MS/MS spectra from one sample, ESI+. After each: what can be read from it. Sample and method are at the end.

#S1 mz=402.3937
402.3959 | 1000 "C24H52NO3+ precursor"; 340.3571 | 351 "C22H46NO+ loss of C2H6O2"; 88.0763 | 206 "C4H10NO+"; 129.0185 | 141; 174.1488 | 119 "C9H20NO2+"; 102.0919 | 84 "C5H12NO+"; 59.0612 | 75; 70.0658 | 70 "C4H8N+"; 269.2475 | 66; 57.0707 | 60 "C4H9+"; 341.3600 | 59; 157.0146 | 50; 98.0972 | 50 "C6H12N+"; 185.0811 | 44; 156.1388 | 43 "C9H18NO+"; 71.0864 | 40 "C5H11+"; 174.0092 | 36; 81.0706 | 28 "C6H9+"
Annotation: Ion C24H52NO3+, likely [M+H]+ of C24H51NO3; structure open. This scan alone may not settle the call. Elutes at 2.0 min.
Structure candidates for C24H51NO3 [M+H]+, most likely first: 2-[2-(2-hydroxyethoxy)ethyl-octadecylamino]ethanol, CCCCCCCCCCCCCCCCCCN(CCO)CCOCCO 0.50 | none of these 0.50

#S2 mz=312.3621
312.3623 | 1000 "C21H46N+ precursor"; 60.0816 | 108 "C3H10N+"; 57.0707 | 49 "C4H9+"; 81.0706 | 44; 69.0707 | 44 "C5H9+"; 95.0862 | 40; 71.0862 | 40 "C5H11+"; 299.2585 | 32; 83.0863 | 25 "C6H11+"; 67.0551 | 25; 109.1015 | 24; 97.1017 | 19 "C7H13+"; 85.1017 | 15 "C6H13+"; 123.1173 | 15; 121.1014 | 13; 55.0549 | 11 "C4H7+"; 107.0860 | 10; 79.0549 | 9
Annotation: Ion formula C21H46N+; adduct and structure open. This scan alone may not settle the call. Elutes at 2.1 min.
Structure candidates for C21H46N [M]+, most likely first: trimethyl(octadecyl)azanium, CCCCCCCCCCCCCCCCCC[N+](C)(C)C 0.30 | none of these 0.70

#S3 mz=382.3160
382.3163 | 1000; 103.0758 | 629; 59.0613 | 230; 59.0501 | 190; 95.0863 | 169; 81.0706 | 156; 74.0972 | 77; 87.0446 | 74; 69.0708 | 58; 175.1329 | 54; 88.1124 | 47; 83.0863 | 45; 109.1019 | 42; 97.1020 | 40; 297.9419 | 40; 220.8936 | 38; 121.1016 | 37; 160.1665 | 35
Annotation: Fragments with one fitting formula: 121.1016 C9H13+, 109.1019 C8H13+, 97.1020 C7H13+, 95.0863 C7H11+, 88.1124 C5H14N+, 87.0446 C4H7O2+, 83.0863 C6H11+, 81.0706 C6H9+, 74.0972 C4H12N+, 69.0708 C5H9+, 59.0613 C2H7N2+, 59.0501 C3H7O+. Ranked ion formulas (unconfirmed): C20H40N5O2+ 0.10. Elutes at 2.1 min.

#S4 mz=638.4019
184.0734 | 1000; 638.4014 | 206 "C31H61NO10P+ precursor"; 86.0970 | 197 "C5H12N+"; 125.0000 | 99 "C2H6O4P+"; 337.0233 | 71; 581.2426 | 64; 582.2462 | 53; 60.0816 | 41 "C3H10N+"; 83.0498 | 39; 525.1816 | 38; 185.0773 | 35; 393.0864 | 27; 57.0707 | 27; 147.1164 | 26; 104.1074 | 23; 526.1816 | 23
Annotation: A weak lead: PC 23:1;O2, C31H60NO10P, [M+H]+. Elutes at 2.1 min.

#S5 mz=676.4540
184.0735 | 1000; 86.0971 | 192 "C5H12N+"; 676.4551 | 183 "C35H67NO9P+ precursor"; 125.0001 | 95 "C2H6O4P+"; 185.0770 | 34; 60.0817 | 33; 104.1075 | 21
Annotation: Tentative composition C35H67NO9P+. Elutes at 2.1 min.

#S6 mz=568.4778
568.4791 | 1000 "C30H66NO8+ precursor"; 327.2015 | 744 "C14H31O8+"; 59.0612 | 688; 89.0603 | 558; 133.0862 | 342; 177.1119 | 166; 184.0737 | 152; 88.1128 | 139; 328.2059 | 42; 104.1076 | 35; 74.0969 | 34; 102.1285 | 31; 85.1016 | 29; 95.0858 | 28; 81.0706 | 27; 501.3899 | 24; 73.0292 | 24; 230.8206 | 24
Annotation: Tentative composition C30H66NO8+. This scan alone may not settle the call. Elutes at 2.1 min.
Structure candidates for C30H62O8 [M+NH4]+, most likely first: CCCCCCCCCCCCCCCCOCCOCCOCCOCCOCCOCCOCCO 0.27 | none of these 0.73

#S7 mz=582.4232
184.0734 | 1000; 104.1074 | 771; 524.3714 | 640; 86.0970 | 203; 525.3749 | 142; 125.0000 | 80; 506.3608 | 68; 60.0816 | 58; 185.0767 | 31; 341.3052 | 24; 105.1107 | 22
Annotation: Fragments with one fitting formula: 104.1074 C5H14NO+, 86.0970 C5H12N+, 60.0816 C3H10N+. Commonly read as 104.1074 (choline), though other structures fit. Elutes at 2.1 min.

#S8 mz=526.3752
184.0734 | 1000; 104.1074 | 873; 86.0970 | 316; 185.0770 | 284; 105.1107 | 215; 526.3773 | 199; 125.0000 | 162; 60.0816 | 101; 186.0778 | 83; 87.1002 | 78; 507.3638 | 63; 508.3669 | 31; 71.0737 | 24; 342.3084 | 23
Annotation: Tentative composition C26H55NO7P+. What was isolated is the M+2 isotope of that ion. Elutes at 2.1 min.

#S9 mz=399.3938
336.3261 | 1000 "C22H42NO+ loss of C2H9NO"; 83.0862 | 864 "C6H11+"; 95.0860 | 859 "C7H11+"; 319.2996 | 844; 97.1017 | 784 "C7H13+"; 354.3365 | 779 "C22H44NO2+ loss of C2H7N"; 69.0706 | 746 "C5H9+"; 81.0706 | 704 "C6H9+"; 212.2009 | 565 "C13H26NO+"; 109.1016 | 504 "C8H13+"; 355.3175 | 439; 111.1172 | 403 "C8H15+"; 228.1957 | 363 "C13H26NO2+"; 67.0550 | 328 "C5H7+"; 71.0863 | 312 "C5H11+"; 301.2888 | 261; 57.0707 | 251 "C4H9+"; 123.1170 | 235 "C9H15+"
Annotation: Tentative composition C24H51N2O2+. Another ion of the same compound would help confirm this. Elutes at 2.1 min.

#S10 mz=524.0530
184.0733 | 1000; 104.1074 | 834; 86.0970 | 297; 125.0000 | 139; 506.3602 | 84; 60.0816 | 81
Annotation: Fragments with one fitting formula: 104.1074 C5H14NO+, 86.0970 C5H12N+, 60.0816 C3H10N+. Commonly read as 104.1074 (choline), though other structures fit. Elutes at 2.1 min.

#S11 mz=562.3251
104.1075 | 1000 "C5H14NO+"; 562.3253 | 508 "C26H54KNO7P+ precursor"; 503.2527 | 249 "C23H45KO7P+ loss of C3H9N"; 86.0970 | 195 "C5H12N+"; 59.0611 | 45; 105.1108 | 34; 504.2569 | 34
Annotation: A weak lead: LPC 18:0, C26H54NO7P, [M+K]+. Elutes at 2.1 min.

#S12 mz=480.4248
239.1488 | 1000 "C10H23O6+"; 480.4263 | 580 "C26H58NO6+ precursor"; 89.0603 | 438; 133.0861 | 286; 88.1127 | 82; 59.0611 | 80; 184.0737 | 67; 240.1523 | 65; 435.3693 | 59 "C24H51O6+ loss of C2H7N"; 177.1126 | 53; 95.0861 | 22
Annotation: Tentatively 2-[2-[2-[2-(2-hexadecoxyethoxy)ethoxy]ethoxy]ethoxy]ethanol, CCCCCCCCCCCCCCCCOCCOCCOCCOCCOCCO or a related isomer (C26H54O6, [M+NH4]+). Elutes at 2.2 min.
Structure candidates for C26H54O6 [M+NH4]+, most likely first: 2-[2-[2-[2-(2-hexadecoxyethoxy)ethoxy]ethoxy]ethoxy]ethanol, CCCCCCCCCCCCCCCCOCCOCCOCCOCCOCCO 0.64 | none of these 0.36

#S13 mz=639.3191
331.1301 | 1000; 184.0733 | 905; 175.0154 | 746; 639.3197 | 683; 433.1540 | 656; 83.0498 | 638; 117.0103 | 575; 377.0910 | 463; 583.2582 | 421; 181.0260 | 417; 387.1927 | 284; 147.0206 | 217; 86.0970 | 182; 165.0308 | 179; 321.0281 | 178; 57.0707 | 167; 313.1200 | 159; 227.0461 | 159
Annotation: Mass differences fit C4H8 to 583.2582. Fragments with one fitting formula: 86.0970 C5H12N+, 57.0707 C4H9+. Elutes at 2.2 min.

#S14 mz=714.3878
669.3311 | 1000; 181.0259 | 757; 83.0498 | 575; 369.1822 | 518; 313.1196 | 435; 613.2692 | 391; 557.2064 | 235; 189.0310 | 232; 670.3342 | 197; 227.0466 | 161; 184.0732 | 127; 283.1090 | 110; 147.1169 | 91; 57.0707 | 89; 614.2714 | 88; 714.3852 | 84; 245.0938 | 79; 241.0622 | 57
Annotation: Mass differences fit C2H7N to 669.3311. Fragments with one fitting formula: 147.1169 C11H15+, 57.0707 C4H9+. Elutes at 2.2 min.

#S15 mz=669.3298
181.0260 | 1000 "C5H10O5P+"; 669.3315 | 864 "C34H55O9P2+ precursor"; 83.0498 | 705 "C5H7O+"; 613.2689 | 524 "C30H47O9P2+ loss of C4H8"; 369.1828 | 513 "C19H30O5P+"; 313.1200 | 510 "C15H22O5P+"; 189.0313 | 347 "C7H10O4P+"; 227.0468 | 227 "C10H12O4P+"; 557.2065 | 174 "C26H39O9P2+"; 283.1093 | 114 "C14H20O4P+"; 147.1170 | 113 "C11H15+"; 175.0157 | 108 "C6H8O4P+"; 614.2717 | 99; 57.0708 | 95 "C4H9+"; 245.0939 | 86 "C11H18O4P+"; 241.0623 | 70 "C11H14O4P+"; 370.1858 | 68; 55.0551 | 52 "C4H7+"
Annotation: Ion C34H55O9P2+, likely [M+H]+ of C34H54O9P2; structure open. Elutes at 2.2 min.
Structure candidates for C34H54O9P2 [M+H]+, most likely first: COP(=O)(OCC1(CO)COP(=O)(Oc2ccc(C(C)(C)C)cc2C(C)(C)C)OC1)Oc1ccc(C(C)(C)C)cc1C(C)(C)C (in silico) 0.19 | none of these 0.81

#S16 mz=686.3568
669.3315 | 1000 "C34H55O9P2+ loss of NH3"; 181.0260 | 833 "C5H10O5P+"; 83.0498 | 625 "C5H7O+"; 369.1826 | 542 "C19H30O5P+"; 313.1199 | 494 "C15H22O5P+"; 613.2693 | 452 "C30H47O9P2+ loss of C4H11N"; 189.0312 | 265 "C7H10O4P+"; 557.2062 | 263 "C26H39O9P2+"; 670.3350 | 240; 227.0466 | 197 "C10H12O4P+"; 283.1093 | 113 "C14H20O4P+"; 175.0154 | 108 "C6H8O4P+"; 147.1168 | 107 "C11H15+"; 614.2727 | 106; 57.0707 | 88 "C4H9+"; 245.0934 | 81 "C11H18O4P+"; 370.1862 | 73; 241.0623 | 62 "C11H14O4P+"
Annotation: Ion C34H58NO9P2+, likely [M+NH4]+ of C34H54O9P2; structure open. Elutes at 2.2 min.

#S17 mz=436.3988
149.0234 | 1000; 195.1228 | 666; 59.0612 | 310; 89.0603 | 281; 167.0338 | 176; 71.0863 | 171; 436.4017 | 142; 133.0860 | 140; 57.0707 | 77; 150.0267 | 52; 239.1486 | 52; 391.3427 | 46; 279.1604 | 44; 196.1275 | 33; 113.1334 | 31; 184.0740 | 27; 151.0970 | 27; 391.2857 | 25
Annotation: Tentative composition C24H54NO5+. Elutes at 2.2 min.

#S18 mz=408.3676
195.1228 | 1000 "C8H19O5+"; 89.0603 | 755; 133.0861 | 311; 177.1122 | 59; 196.1264 | 58; 107.0707 | 51 "C4H11O3+"; 151.0966 | 49 "C6H15O4+"; 367.0559 | 31; 71.0863 | 24
Annotation: Tentatively 2-[2-[2-(2-tetradecoxyethoxy)ethoxy]ethoxy]ethanol, CCCCCCCCCCCCCCOCCOCCOCCOCCO or a related isomer (C22H46O5, [M+NH4]+). Elutes at 2.2 min.
Structure candidates for C22H46O5 [M+NH4]+, most likely first: 2-[2-[2-(2-tetradecoxyethoxy)ethoxy]ethoxy]ethanol, CCCCCCCCCCCCCCOCCOCCOCCOCCO 0.64 | none of these 0.36

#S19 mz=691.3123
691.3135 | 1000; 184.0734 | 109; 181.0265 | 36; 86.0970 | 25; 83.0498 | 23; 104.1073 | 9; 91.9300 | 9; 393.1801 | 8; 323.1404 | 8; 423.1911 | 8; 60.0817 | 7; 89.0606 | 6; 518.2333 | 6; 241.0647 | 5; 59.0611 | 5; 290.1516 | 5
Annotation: Fragments with one fitting formula: 104.1073 C5H14NO+, 89.0606 C4H9O2+, 86.0970 C5H12N+, 60.0817 C3H10N+. Elutes at 2.2 min.

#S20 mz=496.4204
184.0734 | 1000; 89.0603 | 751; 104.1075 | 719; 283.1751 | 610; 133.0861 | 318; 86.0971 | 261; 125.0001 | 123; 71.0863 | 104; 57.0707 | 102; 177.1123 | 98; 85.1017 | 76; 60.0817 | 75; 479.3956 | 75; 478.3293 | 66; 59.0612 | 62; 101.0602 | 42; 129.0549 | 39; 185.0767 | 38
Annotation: Fragments with one fitting formula: 104.1075 C5H14NO+, 89.0603 C4H9O2+, 86.0971 C5H12N+, 85.1017 C6H13+, 71.0863 C5H11+, 60.0817 C3H10N+, 59.0612 C2H7N2+, 57.0707 C4H9+. Commonly read as 104.1075 (choline), 89.0603 (polyethylene glycol unit), though other structures fit. Elutes at 2.2 min.

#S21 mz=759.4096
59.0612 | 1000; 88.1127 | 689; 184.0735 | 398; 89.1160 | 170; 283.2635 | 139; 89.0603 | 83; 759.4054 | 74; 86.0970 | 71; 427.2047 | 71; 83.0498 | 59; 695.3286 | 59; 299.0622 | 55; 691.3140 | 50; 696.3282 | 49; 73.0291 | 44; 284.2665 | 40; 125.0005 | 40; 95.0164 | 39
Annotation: Fragments with one fitting formula: 89.0603 C4H9O2+, 88.1127 C5H14N+, 86.0970 C5H12N+, 59.0612 C2H7N2+. Elutes at 2.3 min.

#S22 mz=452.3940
89.0603 | 1000; 239.1488 | 946 "C10H23O6+"; 133.0861 | 529; 177.1123 | 85; 435.3693 | 83 "C24H51O6+ loss of NH3"; 59.0613 | 65; 240.1516 | 60; 71.0862 | 46 "C5H11+"; 57.0708 | 39; 195.1233 | 37; 151.0970 | 37; 74.0972 | 29; 90.0635 | 26; 134.0893 | 23; 85.1018 | 22
Annotation: Likely CCCCCCCCCCCCCCOCCOCCOCCOCCOCCO or a close isomer (C24H50O6, [M+NH4]+). Elutes at 2.3 min.
Structure candidates for C24H50O6 [M+NH4]+, most likely first: CCCCCCCCCCCCCCOCCOCCOCCOCCOCCO 0.75 | none of these 0.25

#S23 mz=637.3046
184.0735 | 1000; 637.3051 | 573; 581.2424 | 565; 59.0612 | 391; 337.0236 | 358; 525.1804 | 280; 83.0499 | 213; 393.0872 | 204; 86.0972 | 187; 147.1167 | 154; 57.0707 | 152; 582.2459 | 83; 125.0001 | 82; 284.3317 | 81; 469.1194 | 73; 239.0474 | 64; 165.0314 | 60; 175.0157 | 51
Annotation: Mass differences fit C4H8 to 581.2424. Fragments with one fitting formula: 86.0972 C5H12N+, 59.0612 C2H7N2+, 57.0707 C4H9+. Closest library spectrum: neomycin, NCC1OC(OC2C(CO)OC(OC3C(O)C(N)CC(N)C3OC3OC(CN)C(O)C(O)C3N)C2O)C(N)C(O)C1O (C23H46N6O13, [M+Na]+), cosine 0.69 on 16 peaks; too weak to name it. Elutes at 2.3 min.

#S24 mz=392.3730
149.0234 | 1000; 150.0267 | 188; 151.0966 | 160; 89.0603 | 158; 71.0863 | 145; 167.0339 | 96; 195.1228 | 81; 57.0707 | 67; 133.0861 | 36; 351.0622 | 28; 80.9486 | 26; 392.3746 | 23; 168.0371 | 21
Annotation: Tentative composition C22H50NO4+. Elutes at 2.3 min.

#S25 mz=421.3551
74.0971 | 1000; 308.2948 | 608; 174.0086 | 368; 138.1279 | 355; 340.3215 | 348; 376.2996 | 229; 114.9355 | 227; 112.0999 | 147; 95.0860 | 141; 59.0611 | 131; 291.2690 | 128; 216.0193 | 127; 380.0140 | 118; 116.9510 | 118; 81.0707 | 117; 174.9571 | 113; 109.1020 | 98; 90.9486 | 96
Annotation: Mass differences fit C2H7N to 376.2996. Fragments with one fitting formula: 138.1279 C9H16N+, 109.1020 C8H13+, 95.0860 C7H11+, 81.0707 C6H9+, 74.0971 C4H12N+, 59.0611 C2H7N2+. Elutes at 2.3 min.

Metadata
Organism: Homo sapiens
Material: plasma
Extract: chloroform/methanol (2:1)
Project: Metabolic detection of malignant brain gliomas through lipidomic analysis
